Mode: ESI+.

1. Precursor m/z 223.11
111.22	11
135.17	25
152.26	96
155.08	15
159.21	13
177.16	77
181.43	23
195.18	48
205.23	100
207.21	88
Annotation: Tentative composition C11H15N2O3+. The call may need more than this one scan. Observed at 9.1 min. Collision energy 35.

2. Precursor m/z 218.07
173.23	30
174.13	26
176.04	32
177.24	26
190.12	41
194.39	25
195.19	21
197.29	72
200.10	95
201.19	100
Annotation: Tentative composition C8H12NO6+. The call may need more than this one scan. Observed at 9.4 min. Collision energy 35.

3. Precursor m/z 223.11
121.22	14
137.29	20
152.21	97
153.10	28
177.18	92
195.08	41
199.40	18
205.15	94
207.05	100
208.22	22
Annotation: Tentative composition C11H15N2O3+. The call may need more than this one scan. Observed at 10.5 min. Collision energy 35.

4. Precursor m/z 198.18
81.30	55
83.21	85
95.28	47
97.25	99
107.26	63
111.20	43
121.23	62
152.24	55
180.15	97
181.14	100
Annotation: Tentative composition C12H24NO+. The call may need more than this one scan. Observed at 10.6 min. Collision energy 35.

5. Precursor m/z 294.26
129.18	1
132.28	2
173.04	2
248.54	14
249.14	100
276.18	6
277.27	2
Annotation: Tentative composition C15H36NO4+. The call may need more than this one scan. Observed at 11.3 min. Collision energy 35.

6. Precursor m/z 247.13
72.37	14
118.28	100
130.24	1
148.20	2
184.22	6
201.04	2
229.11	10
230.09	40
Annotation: Tentative composition C10H19N2O5+. The call may need more than this one scan. Observed at 13.8 min. Collision energy 35.

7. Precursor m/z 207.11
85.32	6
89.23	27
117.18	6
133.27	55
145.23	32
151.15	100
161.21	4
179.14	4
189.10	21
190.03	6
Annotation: Tentative composition C11H15N2O2+. The call may need more than this one scan. Observed at 13.9 min. Collision energy 35.

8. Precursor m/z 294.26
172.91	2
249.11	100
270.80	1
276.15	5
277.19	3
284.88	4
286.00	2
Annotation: Tentative composition C15H36NO4+. The call may need more than this one scan. Observed at 15.2 min. Collision energy 35.

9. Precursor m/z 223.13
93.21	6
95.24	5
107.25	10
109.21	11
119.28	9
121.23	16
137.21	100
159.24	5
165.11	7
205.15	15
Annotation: Tentative composition C13H19O3+. The call may need more than this one scan. Observed at 16.6 min. Collision energy 35.

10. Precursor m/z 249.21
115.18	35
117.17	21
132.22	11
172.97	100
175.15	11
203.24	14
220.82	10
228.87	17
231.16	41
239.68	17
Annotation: Tentative composition C13H29O4+. The call may need more than this one scan. Observed at 17.8 min. Collision energy 35.

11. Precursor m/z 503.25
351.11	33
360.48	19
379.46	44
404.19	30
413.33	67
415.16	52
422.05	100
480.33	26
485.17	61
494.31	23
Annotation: Tentative composition C24H39O11+. The call may need more than this one scan. Observed at 19.8 min. Collision energy 35.

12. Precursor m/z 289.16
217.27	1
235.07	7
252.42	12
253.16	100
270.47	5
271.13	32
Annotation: Tentative composition C14H25O6+. The call may need more than this one scan. Observed at 21.1 min. Collision energy 35.

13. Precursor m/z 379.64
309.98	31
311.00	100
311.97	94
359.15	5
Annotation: Likely multiply charged ion. This ion alone may not settle the call. The spectrum may be mixed. Observed at 25.0 min. Collision energy 35.

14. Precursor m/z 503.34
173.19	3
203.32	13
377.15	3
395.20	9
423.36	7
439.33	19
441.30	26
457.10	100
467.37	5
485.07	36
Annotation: Tentative composition C30H47O6+. The call may need more than this one scan. Observed at 27.4 min. Collision energy 35.

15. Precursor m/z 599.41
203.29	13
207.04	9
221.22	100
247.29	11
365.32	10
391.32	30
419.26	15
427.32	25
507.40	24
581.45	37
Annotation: Tentative composition C40H55O4+. The call may need more than this one scan. Observed at 39.8 min. Collision energy 35.

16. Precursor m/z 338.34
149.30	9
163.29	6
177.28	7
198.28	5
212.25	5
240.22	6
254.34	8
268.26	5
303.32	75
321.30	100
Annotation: Tentative composition C22H44NO+. The call may need more than this one scan. Observed at 40.9 min. Collision energy 35.

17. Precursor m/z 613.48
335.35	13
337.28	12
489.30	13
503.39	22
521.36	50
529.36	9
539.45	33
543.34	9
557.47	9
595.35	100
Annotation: Tentative composition C39H65O5+. The call may need more than this one scan. Observed at 43.3 min. Collision energy 35.

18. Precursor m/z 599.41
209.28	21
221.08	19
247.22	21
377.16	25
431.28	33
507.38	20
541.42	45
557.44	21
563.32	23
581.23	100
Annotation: Tentative composition C40H55O4+. The call may need more than this one scan. Observed at 49.4 min. Collision energy 35.

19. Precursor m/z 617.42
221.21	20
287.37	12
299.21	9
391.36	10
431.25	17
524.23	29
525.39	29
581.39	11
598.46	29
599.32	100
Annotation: Tentative composition C40H57O5+. The call may need more than this one scan. Observed at 53.2 min. Collision energy 35.

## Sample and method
Source given for the study: Spinacia oleracea
Instrument: LTQ-FT (Thermo Fisher Scientific)
Run details: tissue: leaf; cultivar: Wasesaradaakari; organism: Spinacia oleracea
Title: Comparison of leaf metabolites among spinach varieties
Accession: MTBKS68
